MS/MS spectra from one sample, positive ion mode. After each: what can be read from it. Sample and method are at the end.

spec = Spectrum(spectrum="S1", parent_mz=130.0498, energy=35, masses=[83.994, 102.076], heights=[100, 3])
Ion formula probably C5H8NO3+. This scan alone may not settle the call. Some main peaks are unassigned, so the spectrum may be mixed. It comes off at 681 s.

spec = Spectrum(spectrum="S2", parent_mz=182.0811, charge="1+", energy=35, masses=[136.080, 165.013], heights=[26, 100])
Composition C9H12NO3+; not identified further. This scan alone may not settle the call. Some main peaks are unassigned, so the spectrum may be mixed. It comes off at 682 s.

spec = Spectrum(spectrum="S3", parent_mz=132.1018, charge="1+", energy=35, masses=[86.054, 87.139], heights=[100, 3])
Composition C6H14NO2+; not identified further. This scan alone may not settle the call. Some main peaks are unassigned, so the spectrum may be mixed. It comes off at 682 s.

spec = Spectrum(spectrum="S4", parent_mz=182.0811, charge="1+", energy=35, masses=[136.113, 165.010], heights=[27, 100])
Composition C9H12NO3+; not identified further. This scan alone may not settle the call. Some main peaks are unassigned, so the spectrum may be mixed. It comes off at 684 s.

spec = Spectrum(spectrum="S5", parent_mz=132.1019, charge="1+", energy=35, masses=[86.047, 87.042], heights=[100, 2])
Composition C6H14NO2+; not identified further. Some main peaks are unassigned, so the spectrum may be mixed. It comes off at 684 s.

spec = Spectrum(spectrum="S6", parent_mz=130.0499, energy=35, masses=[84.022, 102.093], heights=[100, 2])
Ion formula probably C5H8NO3+. This scan alone may not settle the call. It comes off at 685 s.

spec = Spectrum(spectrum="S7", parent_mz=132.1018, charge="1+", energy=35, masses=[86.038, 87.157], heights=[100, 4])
Ion formula probably C6H14NO2+. This scan alone may not settle the call. Some main peaks are unassigned, so the spectrum may be mixed. It comes off at 686 s.

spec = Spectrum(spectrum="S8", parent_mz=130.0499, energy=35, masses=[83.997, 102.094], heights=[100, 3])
Ion formula probably C5H8NO3+. This scan alone may not settle the call. Some main peaks are unassigned, so the spectrum may be mixed. It comes off at 687 s.

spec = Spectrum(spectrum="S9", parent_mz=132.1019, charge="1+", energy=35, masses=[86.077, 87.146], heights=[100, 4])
Ion formula probably C6H14NO2+. This scan alone may not settle the call. Some main peaks are unassigned, so the spectrum may be mixed. It comes off at 689 s.

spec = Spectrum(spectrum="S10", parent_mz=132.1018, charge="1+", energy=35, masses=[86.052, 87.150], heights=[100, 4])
Ion formula probably C6H14NO2+. This scan alone may not settle the call. Some main peaks are unassigned, so the spectrum may be mixed. It comes off at 691 s.

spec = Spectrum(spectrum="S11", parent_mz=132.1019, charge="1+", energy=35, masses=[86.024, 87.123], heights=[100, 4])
Ion formula probably C6H14NO2+. This scan alone may not settle the call. Some main peaks are unassigned, so the spectrum may be mixed. It comes off at 693 s.

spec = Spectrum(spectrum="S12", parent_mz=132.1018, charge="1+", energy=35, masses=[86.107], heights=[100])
Ion formula probably C6H14NO2+. This scan alone may not settle the call. Some main peaks are unassigned, so the spectrum may be mixed. It comes off at 695 s.

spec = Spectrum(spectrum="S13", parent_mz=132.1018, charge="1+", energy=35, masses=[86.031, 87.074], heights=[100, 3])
Composition C6H14NO2+; not identified further. Some main peaks are unassigned, so the spectrum may be mixed. It comes off at 697 s.

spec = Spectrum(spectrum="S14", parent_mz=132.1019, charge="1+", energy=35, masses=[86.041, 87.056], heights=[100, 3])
Ion formula probably C6H14NO2+. This scan alone may not settle the call. Some main peaks are unassigned, so the spectrum may be mixed. It comes off at 699 s.

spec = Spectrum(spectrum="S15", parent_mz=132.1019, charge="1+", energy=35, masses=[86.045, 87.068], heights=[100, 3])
Ion formula probably C6H14NO2+. This scan alone may not settle the call. Some main peaks are unassigned, so the spectrum may be mixed. It comes off at 700 s.

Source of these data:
Listed for the study as a whole: Physcomitrium patens, blank sample
Mass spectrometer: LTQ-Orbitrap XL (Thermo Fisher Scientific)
Run details: tissue: gametophore; organism: Physcomitrium patens; treatment: 18O treatment
Dataset: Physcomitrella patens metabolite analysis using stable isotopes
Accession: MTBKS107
